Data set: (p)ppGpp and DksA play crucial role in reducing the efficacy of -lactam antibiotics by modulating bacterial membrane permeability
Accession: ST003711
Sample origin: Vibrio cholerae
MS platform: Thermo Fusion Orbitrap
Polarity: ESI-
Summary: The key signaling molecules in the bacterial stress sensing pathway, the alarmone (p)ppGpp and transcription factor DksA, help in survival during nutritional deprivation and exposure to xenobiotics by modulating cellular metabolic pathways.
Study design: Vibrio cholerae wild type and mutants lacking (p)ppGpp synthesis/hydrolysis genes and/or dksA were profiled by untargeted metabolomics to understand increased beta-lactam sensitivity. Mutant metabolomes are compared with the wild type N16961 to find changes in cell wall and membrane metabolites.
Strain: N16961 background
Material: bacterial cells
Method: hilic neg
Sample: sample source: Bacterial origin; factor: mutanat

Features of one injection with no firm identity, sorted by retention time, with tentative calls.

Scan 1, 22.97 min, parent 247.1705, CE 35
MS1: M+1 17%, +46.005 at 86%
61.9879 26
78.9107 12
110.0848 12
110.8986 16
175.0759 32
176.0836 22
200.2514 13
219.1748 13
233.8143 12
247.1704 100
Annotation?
Ion formula probably C16H23O2-.

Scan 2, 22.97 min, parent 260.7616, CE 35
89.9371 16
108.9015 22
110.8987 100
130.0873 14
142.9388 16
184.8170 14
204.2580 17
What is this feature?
Reads as inorganic or metal-containing ion. This scan alone may not settle the call. Estimated probability 0.78.

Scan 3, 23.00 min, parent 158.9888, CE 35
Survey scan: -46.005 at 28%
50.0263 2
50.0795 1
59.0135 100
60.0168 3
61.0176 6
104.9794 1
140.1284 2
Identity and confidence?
Formula candidates: C3H8ClO3S- (52% of fragment height).
